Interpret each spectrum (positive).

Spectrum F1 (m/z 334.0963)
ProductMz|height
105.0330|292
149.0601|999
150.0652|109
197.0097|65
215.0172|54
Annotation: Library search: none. No formula scored well. RT = 0.1 min

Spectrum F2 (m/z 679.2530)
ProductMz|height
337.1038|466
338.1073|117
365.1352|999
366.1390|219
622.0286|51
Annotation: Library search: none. Formula candidates: C40H39O10+ 0.15. RT = 0.2 min

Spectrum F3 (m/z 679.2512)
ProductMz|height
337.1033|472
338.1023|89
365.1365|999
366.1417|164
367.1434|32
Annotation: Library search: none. Formula candidates: C40H39O10+ 0.13. RT = 0.7 min

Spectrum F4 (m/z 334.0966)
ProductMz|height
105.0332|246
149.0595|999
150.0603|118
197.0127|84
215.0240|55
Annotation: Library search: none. Formula candidates: C13H20NO7S+ 0.58. If C13H20NO7S+: peaks explained: 215.0240 C5H11O7S+, 197.0127 C5H9O6S+, 149.0595 C9H9O2+, 105.0332 C7H5O+. RT = 0.7 min

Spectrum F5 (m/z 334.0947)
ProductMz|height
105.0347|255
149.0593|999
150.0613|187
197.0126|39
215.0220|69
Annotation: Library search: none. No formula scored well. RT = 0.7 min

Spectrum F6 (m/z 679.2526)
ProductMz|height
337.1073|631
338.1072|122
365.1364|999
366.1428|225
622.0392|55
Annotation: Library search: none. Formula candidates: C40H39O10+ 0.11. RT = 1.2 min

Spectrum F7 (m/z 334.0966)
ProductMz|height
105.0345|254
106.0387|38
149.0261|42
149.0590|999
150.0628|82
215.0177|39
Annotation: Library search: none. No formula scored well. RT = 1.3 min

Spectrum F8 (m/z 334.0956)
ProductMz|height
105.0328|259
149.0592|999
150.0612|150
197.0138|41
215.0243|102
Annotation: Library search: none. No formula scored well. RT = 1.5 min

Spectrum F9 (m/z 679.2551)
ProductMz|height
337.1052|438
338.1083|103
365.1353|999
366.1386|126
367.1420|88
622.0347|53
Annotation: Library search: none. Formula candidates: C40H39O10+ 0.13. RT = 1.7 min

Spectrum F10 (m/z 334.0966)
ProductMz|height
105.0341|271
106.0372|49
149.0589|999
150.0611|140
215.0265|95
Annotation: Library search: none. No formula scored well. RT = 1.8 min

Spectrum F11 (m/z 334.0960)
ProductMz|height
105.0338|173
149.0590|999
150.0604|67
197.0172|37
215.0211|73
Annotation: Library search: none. No formula scored well. RT = 2.2 min

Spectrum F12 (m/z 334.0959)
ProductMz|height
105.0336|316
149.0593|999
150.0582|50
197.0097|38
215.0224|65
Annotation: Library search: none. Formula candidates: C13H20NO7S+ 0.49. RT = 2.3 min

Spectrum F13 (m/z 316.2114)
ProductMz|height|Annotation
102.0914|239|C5H12NO+
103.0932|33|
105.0337|354|C7H5O+
106.0340|28|
115.0378|18|
123.1176|72|C9H15+
128.1064|25|
149.0591|999|C9H9O2+
150.0625|90|
316.2129|56|precursor
Annotation: Ion C16H30NO5+, likely [M+H]+ of C16H29NO5; structure open. A better scan would help confirm this. Confidence 0.79. RT = 2.4 min.
Possible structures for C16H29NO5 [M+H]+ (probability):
  COC(=O)CCC(=O)OCCN1C(C)(C)CC(O)CC1(C)C, p=0.09
  CC1(C)CC(OC(=O)CCCC(=O)O)CC(C)(C)N1CCO (in silico), p=0.03
  other, p=0.88

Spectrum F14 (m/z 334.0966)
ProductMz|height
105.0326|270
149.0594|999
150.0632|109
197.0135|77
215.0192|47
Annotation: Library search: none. No formula scored well. RT = 2.5 min

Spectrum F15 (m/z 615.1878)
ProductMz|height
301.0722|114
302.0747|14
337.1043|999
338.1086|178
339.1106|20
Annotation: Best ion formula, uncertain: C26H40NaO11S2+. Another ion of the same compound would help confirm this. Confidence 0.62. RT = 2.6 min

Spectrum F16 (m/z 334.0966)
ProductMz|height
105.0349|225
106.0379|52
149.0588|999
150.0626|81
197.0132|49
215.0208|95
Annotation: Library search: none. No formula scored well. RT = 3.0 min

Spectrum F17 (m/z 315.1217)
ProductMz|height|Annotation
105.0335|333|C7H5O+
106.0355|16|
149.0591|999|C9H9O2+
150.0626|106|
Annotation: [M+H]+ of C18H18O5; a weak lead is Diethylene glycol dibenzoate, O=C(OCCOCCOC(=O)c1ccccc1)c1ccccc1 or something close to it. A better scan would help confirm this. Confidence 0.67. RT = 3.3 min.
Possible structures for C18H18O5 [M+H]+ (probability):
  Diethylene glycol dibenzoate, O=C(OCCOCCOC(=O)c1ccccc1)c1ccccc1, p=0.32
  COc1ccc2c(c1)OC1c3cc(OC)c(OC)cc3OCC21, p=0.04
  other, p=0.64

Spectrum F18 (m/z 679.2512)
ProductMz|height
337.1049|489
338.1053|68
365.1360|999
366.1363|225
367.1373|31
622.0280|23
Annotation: Best ion formula, uncertain: C38H40NaO10+. Another ion of the same compound would help confirm this. Confidence 0.88. RT = 3.4 min

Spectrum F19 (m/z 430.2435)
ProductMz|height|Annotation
115.0389|163|C5H7O3+ from *C(=O)CCC(=O)OC
123.1199|120|
149.0573|134|
159.0661|239|C7H11O4+ from *CCOC(=O)CCC(=O)OC
197.0145|63|
215.0216|165|
216.1215|999|C10H18NO4+
217.1275|163|
407.0544|99|
430.2416|93|precursor
Annotation: [M+H]+ of C21H35NO8, probably COC(=O)CCC(=O)OCCN1C(C)(C)CC(OC(=O)CCC(=O)OC)CC1(C)C. Confidence 0.76. RT = 3.5 min.
Possible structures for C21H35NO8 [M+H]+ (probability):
  COC(=O)CCC(=O)OCCN1C(C)(C)CC(OC(=O)CCC(=O)OC)CC1(C)C, p=0.76
  other, p=0.24

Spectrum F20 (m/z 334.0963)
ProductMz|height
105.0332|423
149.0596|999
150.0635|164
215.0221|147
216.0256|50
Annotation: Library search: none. No formula scored well. RT = 3.5 min

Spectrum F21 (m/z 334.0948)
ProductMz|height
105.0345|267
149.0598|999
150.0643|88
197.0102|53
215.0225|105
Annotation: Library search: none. No formula scored well. RT = 4.4 min

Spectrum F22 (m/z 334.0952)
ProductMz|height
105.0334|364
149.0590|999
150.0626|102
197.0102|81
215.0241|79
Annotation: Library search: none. No formula scored well. RT = 4.6 min

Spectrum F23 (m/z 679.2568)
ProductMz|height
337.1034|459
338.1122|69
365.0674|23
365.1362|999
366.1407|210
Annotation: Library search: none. Formula candidates: C33H43O15+ 0.19. RT = 6.0 min

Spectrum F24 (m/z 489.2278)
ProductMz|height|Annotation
93.0705|37|
105.0697|999|C8H9+
106.0730|121|
111.0426|42|C6H7O2+
119.0483|179|C8H7O+
121.0650|111|C8H9O+
131.0858|28|
157.1025|34|
249.1116|166|C14H17O4+
487.3625|772|
Annotation: Best ion formula, uncertain: C30H33O6+. Another ion of the same compound would help confirm this. Confidence 0.83. RT = 7.6 min

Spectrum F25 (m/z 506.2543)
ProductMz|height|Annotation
85.0298|45|C4H5O2+
105.0705|999|C8H9+
106.0735|115|
111.0450|81|C6H7O2+
119.0483|177|C8H7O+
121.0642|143|C8H9O+
149.0581|69|C9H9O2+
193.0858|49|C11H13O3+
249.1117|369|C14H17O4+
250.1155|52|
Annotation: [M+NH4]+ of C30H32O6; a weak lead is Cc1ccc(C2OCC(C3OC(c4ccc(C)cc4)OC4COC(c5ccc(C)cc5)OC43)O2)cc1 or something close to it. Confidence 0.51. RT = 7.7 min.
Possible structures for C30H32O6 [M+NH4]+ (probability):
  Cc1ccc(C2OCC(C3OC(c4ccc(C)cc4)OC4COC(c5ccc(C)cc5)OC43)O2)cc1, p=0.19
  other, p=0.81

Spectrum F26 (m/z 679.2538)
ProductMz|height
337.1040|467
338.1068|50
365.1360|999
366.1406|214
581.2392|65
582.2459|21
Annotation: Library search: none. Formula candidates: C40H39O10+ 0.15. RT = 8.3 min

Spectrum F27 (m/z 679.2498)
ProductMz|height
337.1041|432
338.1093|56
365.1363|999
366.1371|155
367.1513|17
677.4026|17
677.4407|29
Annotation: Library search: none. Formula candidates: C29H43O18+ 0.09. RT = 8.8 min

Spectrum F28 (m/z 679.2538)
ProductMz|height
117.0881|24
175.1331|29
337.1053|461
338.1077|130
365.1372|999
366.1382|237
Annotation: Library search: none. Formula candidates: C40H39O10+ 0.29. RT = 9.0 min

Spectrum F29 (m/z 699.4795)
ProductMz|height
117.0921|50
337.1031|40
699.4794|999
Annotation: Best ion formula, uncertain: C38H69NO8P+. The selected precursor is its M+1 isotope peak. Confidence 0.70. RT = 9.0 min

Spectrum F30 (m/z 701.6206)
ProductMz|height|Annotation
355.3040|91|C25H39O+
384.3258|999|C26H42NO+
385.3304|287|
401.3528|474|C26H45N2O+
402.3593|135|C23H48NO4+
665.5993|369|C44H77N2O2+ loss of 2 H2O
666.6025|167|
698.4690|57|
699.4786|380|
699.9774|297|
Annotation: Best ion formula, uncertain: C44H81N2O4+. Confidence 0.67. RT = 9.0 min.
Possible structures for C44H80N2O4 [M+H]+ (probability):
  CCCCCCC(O)CCCCCCCCCCC(=O)NCc1cccc(CNC(=O)CCCCCCCCCCC(O)CCCCCC)c1, p=0.28
  CCCCCCC(O)CCCCCCCCCCC(=O)NCc1ccc(CNC(=O)CCCCCCCCCCC(O)CCCCCC)cc1, p=0.17
  CCCCCCCC(O)CCCCCCCCCC(=O)NCc1cccc(CNC(=O)CCCCCCCCCC(O)CCCCCCC)c1, p=0.03
  other, p=0.52

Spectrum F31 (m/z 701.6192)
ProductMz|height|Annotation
355.3000|89|
384.3273|999|C26H42NO+
385.3306|291|
401.3538|427|C26H45N2O+
402.3541|111|
665.5981|273|C44H77N2O2+ loss of 2 H2O
666.6031|148|
698.4615|124|
699.4735|261|
699.9785|214|
Annotation: Best ion formula, uncertain: C44H81N2O4+. Confidence 0.67. RT = 9.1 min.
Possible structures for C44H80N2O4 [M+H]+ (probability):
  CCCCCCC(O)CCCCCCCCCCC(=O)NCc1cccc(CNC(=O)CCCCCCCCCCC(O)CCCCCC)c1, p=0.28
  CCCCCCC(O)CCCCCCCCCCC(=O)NCc1ccc(CNC(=O)CCCCCCCCCCC(O)CCCCCC)cc1, p=0.17
  CCCCCCCC(O)CCCCCCCCCC(=O)NCc1cccc(CNC(=O)CCCCCCCCCC(O)CCCCCCC)c1, p=0.03
  other, p=0.52

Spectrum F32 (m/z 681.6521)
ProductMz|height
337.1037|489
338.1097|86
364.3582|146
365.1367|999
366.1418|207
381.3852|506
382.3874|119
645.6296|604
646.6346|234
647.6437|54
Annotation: Ion C42H85N2O4+, likely [M+H]+ of C42H84N2O4; structure open. RT = 9.1 min

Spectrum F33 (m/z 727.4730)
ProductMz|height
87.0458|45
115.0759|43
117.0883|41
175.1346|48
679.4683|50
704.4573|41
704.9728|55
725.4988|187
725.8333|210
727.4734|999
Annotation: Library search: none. No formula scored well. Mass differences fit CH4S to 679.4683. Fragments with one fitting formula: 87.0458 C4H7O2+. RT = 9.6 min

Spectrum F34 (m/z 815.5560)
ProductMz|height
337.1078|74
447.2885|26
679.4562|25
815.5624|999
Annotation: Best ion formula, uncertain: C46H81NaO8P+. Another ion of the same compound would help confirm this. RT = 9.8 min

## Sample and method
Mass spectrometer: maXis
Sample: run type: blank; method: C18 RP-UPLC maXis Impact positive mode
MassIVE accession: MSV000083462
